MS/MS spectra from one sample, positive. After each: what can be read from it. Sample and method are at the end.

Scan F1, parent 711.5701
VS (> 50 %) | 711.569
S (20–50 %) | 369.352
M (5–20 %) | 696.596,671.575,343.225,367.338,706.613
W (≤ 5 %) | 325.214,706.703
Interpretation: Probably CE 20:4;O, C47H76O3, as [M+Na]+. RT = 9.3 min

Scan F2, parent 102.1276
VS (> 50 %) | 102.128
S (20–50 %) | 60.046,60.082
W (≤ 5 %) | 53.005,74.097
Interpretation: Ion formula probably C6H16N+. RT = 9.5 min

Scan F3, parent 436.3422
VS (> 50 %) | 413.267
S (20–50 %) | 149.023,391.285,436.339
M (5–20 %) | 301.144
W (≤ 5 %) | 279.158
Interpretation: Mass differences fit C2H7N to 391.285. Ion formula C26H46NO4+; adduct and structure open. This scan alone may not settle the call. Much of the strong signal is not assigned to this ion. RT = 9.5 min

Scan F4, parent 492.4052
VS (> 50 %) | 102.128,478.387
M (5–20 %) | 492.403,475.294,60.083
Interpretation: Peaks explained: 478.387 C29H52NO4+, 102.128 C6H16N+. Ion formula probably C30H54NO4+. RT = 9.5 min

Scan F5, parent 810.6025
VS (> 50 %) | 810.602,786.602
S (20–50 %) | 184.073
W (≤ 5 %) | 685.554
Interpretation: Main product ions: 685.554 C40H78O6P+, 184.073 C5H15NO4P+. Ion formula probably C46H85NO8P+. RT = 9.5 min

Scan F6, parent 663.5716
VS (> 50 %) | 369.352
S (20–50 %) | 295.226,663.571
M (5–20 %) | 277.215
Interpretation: Assigned ions: 369.352 C27H45+, 295.226 C18H31O3+, 277.215 C18H29O2+. Likely formula C45H74O3 ([M+H]+, ion C45H75O3+). Likely class: Steroids and steroid derivatives. RT = 9.5 min.
Chance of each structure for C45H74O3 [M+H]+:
  CCCCCc1oc(CCCCCCC(=O)OC2CCC3(C)C(=CCC4C3CCC3(C)C(C(C)CCCC(C)C)CCC43)C2)c(C)c1C 14%
  something else 86%

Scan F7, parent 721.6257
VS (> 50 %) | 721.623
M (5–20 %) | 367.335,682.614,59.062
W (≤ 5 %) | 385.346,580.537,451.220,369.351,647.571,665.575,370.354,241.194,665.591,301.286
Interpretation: Ion formula probably C47H81N2O3+. This ion alone may not settle the call. RT = 9.5 min

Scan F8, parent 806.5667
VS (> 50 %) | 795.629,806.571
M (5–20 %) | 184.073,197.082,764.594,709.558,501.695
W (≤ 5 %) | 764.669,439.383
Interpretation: Fragments: 197.082 C10H13O4+, 184.073 C5H15NO4P+. Ion formula probably C46H81NO8P+. RT = 9.6 min

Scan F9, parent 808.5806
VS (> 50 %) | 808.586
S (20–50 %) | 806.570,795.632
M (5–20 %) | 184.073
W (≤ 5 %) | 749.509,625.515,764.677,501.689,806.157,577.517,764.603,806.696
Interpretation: Mass differences fit C3H9N to 749.509. Ion formula C44H84NNaO8P+; adduct and structure open. This scan alone may not settle the call. RT = 9.6 min

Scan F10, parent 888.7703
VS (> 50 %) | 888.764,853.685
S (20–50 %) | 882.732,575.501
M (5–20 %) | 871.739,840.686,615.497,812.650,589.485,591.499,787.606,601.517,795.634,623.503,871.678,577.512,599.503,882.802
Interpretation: Mass differences fit NH3 to 871.739. Peaks explained: 871.739 C55H99O7+, 615.497 C39H67O5+, 575.501 C37H67O4+. Ion formula probably C55H102NO7+. RT = 9.6 min

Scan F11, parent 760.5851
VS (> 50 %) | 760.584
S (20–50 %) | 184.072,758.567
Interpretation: Probably PC 34:1, C42H82NO8P, as [M+H]+. RT = 9.6 min

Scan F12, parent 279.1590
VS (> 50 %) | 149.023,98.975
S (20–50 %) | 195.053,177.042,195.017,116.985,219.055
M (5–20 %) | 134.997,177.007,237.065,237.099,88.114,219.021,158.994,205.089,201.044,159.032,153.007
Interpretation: Likely formula C16H22O4 ([M+H]+, ion C16H23O4+). Much of the strong signal is not assigned to this ion. RT = 9.7 min

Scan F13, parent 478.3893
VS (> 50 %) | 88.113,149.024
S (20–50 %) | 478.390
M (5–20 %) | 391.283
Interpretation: Fragment formulas: 149.024 C8H5O3+, 88.113 C5H14N+. Ion formula probably C29H52NO4+. RT = 9.7 min

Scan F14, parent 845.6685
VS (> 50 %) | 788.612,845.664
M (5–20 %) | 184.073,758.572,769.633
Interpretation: Ion formula probably C53H90NaO6+. This ion alone may not settle the call. RT = 9.7 min

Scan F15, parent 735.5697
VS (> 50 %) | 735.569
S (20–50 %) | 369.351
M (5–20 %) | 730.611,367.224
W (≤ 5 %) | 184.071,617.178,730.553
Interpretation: A weak lead: CE 22:6;O, C49H76O3, [M+Na]+. This ion alone may not settle the call. RT = 9.7 min

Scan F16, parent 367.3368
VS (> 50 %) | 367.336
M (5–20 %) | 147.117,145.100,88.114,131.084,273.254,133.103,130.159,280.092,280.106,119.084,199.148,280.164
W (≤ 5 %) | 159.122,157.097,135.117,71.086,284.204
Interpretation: Ion formula probably C27H43+. This scan alone may not settle the call. RT = 9.8 min

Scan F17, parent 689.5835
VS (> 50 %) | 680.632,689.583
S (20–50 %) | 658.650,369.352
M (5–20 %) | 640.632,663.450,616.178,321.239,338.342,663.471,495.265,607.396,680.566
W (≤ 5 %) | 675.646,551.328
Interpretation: Ion formula probably C47H77O3+. This scan alone may not settle the call. Much of the strong signal is not assigned to this ion. RT = 9.9 min

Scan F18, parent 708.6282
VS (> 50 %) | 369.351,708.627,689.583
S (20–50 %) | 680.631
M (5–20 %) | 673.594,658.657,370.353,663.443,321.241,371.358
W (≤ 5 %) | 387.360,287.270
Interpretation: Mass differences fit CO to 680.631, H2O + NH3 to 673.594. Main product ions: 680.631 C46H82NO2+, 673.594 C47H77O2+, 369.351 C27H45+, 321.241 C20H33O3+. Ion formula probably C47H82NO3+. Likely class: Steroids and steroid derivatives. RT = 9.9 min

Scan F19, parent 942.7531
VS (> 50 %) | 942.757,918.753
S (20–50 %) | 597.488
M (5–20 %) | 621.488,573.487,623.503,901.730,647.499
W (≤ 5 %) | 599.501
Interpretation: Fragments: 623.503 C41H67O4+, 621.488 C41H65O4+, 597.488 C39H65O4+, 573.487 C37H65O4+. Ion formula C61H100NO6+; adduct and structure open. RT = 9.9 min

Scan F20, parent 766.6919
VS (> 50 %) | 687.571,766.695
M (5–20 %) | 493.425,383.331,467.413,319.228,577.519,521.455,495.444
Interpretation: Ion formula probably C47H92NO6+. RT = 9.9 min

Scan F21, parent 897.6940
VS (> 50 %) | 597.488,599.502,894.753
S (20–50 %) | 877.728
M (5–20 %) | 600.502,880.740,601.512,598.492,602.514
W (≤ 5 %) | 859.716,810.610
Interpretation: Ion formula probably C57H94NaO6+. RT = 9.9 min

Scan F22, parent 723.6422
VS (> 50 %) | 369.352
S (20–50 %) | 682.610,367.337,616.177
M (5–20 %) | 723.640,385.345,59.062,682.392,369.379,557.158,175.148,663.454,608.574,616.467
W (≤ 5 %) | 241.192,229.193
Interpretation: Ion formula probably C47H83N2O3+. This ion alone may not settle the call. RT = 10.0 min

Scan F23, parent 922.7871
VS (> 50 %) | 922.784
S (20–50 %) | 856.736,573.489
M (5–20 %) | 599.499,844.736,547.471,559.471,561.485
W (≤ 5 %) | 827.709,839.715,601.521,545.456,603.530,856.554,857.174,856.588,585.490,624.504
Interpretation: Mass differences fit C6H6 to 844.736. Fragment formulas: 856.736 C54H98NO6+, 844.736 C53H98NO6+, 599.499 C39H67O4+, 573.489 C37H65O4+, 559.471 C36H63O4+, 547.471 C35H63O4+. Ion formula probably C59H104NO6+. Likely class: Glycerolipids. RT = 10.0 min

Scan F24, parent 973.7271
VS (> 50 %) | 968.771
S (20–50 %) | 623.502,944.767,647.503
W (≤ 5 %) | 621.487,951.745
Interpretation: Ion formula probably C63H98NaO6+. This scan alone may not settle the call. RT = 10.0 min

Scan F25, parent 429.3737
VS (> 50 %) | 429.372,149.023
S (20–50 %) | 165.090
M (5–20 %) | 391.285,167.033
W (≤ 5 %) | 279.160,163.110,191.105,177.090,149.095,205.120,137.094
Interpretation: Ion formula probably C29H49O2+. This scan alone may not settle the call. RT = 10.0 min

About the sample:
Sample origin: Mus musculus
Treatment: maternal Western diet plus BPA
Time: 10 months
Material: plasma
Project: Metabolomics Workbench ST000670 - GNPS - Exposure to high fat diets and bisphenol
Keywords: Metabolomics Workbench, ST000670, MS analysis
